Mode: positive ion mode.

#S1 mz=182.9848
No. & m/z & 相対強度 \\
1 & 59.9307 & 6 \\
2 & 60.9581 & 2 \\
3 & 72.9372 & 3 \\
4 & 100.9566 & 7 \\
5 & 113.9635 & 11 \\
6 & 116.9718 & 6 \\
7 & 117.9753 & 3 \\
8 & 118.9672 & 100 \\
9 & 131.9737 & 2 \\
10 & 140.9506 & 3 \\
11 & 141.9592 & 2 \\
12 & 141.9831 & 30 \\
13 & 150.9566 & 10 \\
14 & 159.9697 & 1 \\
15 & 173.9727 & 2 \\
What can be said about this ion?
Reads as inorganic or metal-containing ion. It comes off at 6.8 min.

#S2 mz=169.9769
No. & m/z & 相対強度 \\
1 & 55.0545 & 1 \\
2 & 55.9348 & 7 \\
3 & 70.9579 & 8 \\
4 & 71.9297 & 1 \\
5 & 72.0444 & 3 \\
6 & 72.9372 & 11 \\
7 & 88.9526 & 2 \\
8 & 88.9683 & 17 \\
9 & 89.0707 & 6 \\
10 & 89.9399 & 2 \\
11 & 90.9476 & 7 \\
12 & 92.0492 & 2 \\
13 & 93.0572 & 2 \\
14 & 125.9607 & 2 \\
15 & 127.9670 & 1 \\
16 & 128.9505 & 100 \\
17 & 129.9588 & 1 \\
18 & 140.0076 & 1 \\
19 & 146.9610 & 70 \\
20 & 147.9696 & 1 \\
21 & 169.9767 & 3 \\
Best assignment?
Reads as inorganic or metal-containing ion. It comes off at 6.8 min.

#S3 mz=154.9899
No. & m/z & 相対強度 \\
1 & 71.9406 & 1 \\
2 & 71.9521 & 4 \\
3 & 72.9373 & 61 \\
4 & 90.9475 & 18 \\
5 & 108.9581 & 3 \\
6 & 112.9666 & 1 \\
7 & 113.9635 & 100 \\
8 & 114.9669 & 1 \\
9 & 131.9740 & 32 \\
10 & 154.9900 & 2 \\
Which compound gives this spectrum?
Reads as inorganic or metal-containing ion. It comes off at 6.5 min.

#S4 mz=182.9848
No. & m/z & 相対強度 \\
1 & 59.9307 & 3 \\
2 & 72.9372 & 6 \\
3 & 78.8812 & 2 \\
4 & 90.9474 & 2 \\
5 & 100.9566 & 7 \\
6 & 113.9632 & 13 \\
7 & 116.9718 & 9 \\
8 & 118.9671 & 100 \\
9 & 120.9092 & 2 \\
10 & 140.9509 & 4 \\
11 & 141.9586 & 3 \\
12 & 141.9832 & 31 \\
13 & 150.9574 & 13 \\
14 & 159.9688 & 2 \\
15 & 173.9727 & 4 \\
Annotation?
Reads as inorganic or metal-containing ion. It comes off at 6.4 min.

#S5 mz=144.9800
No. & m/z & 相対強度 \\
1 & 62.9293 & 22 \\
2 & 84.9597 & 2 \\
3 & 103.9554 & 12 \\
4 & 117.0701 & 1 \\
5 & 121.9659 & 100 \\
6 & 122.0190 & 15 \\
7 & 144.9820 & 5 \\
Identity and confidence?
Reads as inorganic or metal-containing ion. It comes off at 6.6 min.

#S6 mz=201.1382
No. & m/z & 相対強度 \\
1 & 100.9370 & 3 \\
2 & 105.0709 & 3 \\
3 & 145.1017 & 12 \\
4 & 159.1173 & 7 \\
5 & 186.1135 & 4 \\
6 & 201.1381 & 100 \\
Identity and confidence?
Ion C13H17N2+, likely [M+H]+ of C13H16N2; structure open. It comes off at 6.6 min.
Fragment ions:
145.1017 C11H13+ (C2H4N2 lost)
159.1173 C12H15+ (CH2N2 lost)
201.1381 C13H17N2+ precursor

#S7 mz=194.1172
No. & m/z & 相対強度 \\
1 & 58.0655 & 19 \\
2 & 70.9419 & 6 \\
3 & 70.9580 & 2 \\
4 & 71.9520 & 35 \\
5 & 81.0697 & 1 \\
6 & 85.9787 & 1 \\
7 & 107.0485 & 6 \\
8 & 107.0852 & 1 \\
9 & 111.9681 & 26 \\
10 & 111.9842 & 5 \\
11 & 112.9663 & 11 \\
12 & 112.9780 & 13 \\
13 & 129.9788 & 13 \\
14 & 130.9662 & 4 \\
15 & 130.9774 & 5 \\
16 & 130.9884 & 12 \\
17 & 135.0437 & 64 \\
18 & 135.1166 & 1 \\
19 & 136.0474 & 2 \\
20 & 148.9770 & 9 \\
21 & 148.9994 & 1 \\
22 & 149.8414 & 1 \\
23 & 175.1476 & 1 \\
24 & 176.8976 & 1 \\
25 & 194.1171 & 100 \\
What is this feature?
Ion C11H16NO2+, likely [M]+ of C11H16NO2; structure open. It comes off at 6.5 min.

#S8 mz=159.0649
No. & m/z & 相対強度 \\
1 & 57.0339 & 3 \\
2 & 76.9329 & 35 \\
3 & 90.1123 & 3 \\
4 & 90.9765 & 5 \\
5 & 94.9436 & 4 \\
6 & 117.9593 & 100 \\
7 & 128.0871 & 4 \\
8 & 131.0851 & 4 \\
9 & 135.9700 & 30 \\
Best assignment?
Reads as inorganic or metal-containing ion. It comes off at 6.7 min.

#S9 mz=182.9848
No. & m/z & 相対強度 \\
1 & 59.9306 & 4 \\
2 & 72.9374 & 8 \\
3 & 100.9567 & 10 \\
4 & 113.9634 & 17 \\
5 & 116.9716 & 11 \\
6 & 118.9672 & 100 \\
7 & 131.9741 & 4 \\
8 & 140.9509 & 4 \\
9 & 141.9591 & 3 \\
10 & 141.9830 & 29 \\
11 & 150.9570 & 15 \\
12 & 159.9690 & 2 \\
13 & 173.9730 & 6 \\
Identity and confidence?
Reads as inorganic or metal-containing ion. It comes off at 6.6 min.

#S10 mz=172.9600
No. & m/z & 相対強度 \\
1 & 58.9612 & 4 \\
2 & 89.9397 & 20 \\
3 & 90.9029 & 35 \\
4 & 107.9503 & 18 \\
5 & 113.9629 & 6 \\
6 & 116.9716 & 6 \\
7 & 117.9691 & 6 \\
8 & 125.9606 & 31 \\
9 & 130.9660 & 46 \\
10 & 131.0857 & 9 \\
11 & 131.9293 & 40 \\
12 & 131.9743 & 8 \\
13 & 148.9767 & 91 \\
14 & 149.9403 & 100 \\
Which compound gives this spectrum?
Reads as inorganic or metal-containing ion. It comes off at 6.5 min.

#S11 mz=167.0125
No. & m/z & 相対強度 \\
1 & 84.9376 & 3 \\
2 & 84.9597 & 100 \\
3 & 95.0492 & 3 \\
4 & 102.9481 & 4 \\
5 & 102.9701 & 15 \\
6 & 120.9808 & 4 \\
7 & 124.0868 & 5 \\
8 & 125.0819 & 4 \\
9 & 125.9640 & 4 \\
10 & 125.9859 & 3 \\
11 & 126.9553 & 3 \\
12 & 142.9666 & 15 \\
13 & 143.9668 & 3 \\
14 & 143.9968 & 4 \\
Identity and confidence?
Reads as inorganic or metal-containing ion. It comes off at 6.4 min.

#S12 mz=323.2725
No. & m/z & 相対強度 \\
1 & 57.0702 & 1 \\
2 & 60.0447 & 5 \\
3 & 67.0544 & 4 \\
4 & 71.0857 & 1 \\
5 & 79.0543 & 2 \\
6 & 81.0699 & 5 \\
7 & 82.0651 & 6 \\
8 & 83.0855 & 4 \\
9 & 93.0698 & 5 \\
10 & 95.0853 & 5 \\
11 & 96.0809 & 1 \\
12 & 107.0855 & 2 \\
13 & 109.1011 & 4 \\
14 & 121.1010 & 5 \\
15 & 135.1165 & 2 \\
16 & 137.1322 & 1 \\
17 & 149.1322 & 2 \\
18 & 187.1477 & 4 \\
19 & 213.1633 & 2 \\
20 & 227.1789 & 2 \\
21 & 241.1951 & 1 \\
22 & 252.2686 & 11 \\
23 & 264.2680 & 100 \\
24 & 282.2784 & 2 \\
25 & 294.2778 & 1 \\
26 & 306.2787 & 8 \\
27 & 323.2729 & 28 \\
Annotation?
Tentative composition C24H35+. A better scan would help confirm this. Much of the strong signal is not assigned to this ion. It comes off at 6.8 min.

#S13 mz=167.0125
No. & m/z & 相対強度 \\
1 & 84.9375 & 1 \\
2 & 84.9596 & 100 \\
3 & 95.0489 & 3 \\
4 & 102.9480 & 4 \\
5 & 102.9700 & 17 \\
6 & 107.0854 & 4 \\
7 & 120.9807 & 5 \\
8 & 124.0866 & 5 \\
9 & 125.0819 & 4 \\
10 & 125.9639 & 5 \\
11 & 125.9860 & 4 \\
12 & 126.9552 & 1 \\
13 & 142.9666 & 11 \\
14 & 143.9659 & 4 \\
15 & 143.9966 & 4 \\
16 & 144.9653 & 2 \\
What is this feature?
Reads as inorganic or metal-containing ion. It comes off at 6.6 min.

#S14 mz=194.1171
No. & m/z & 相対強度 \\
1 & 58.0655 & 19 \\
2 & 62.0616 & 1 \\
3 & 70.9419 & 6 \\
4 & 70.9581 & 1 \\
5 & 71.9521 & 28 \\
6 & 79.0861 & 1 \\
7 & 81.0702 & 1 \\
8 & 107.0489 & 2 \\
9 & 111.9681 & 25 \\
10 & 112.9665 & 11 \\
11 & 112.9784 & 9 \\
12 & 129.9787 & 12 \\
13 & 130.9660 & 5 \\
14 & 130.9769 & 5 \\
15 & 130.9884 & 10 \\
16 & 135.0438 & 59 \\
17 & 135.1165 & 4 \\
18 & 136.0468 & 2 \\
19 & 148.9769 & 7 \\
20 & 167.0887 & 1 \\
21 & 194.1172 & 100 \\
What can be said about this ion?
Ion C11H16NO2+, likely [M]+ of C11H16NO2; structure open. It comes off at 6.8 min.

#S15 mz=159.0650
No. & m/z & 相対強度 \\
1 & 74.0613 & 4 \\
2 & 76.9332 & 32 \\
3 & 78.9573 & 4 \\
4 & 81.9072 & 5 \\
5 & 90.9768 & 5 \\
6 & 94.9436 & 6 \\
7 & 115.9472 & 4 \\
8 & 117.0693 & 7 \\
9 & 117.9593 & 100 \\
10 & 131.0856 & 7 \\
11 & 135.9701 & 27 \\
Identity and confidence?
Reads as inorganic or metal-containing ion. It comes off at 6.9 min.

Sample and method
Source: Rattus
Acquired on: Q Exactive
Study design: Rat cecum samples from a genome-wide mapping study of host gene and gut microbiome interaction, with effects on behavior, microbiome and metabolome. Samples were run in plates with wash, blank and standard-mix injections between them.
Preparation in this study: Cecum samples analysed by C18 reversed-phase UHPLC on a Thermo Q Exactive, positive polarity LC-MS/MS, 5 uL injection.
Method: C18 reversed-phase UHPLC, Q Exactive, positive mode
Material: cecum
Study: SEED - Rat Cecum
Tags: SEED, CMI, rat, cecum
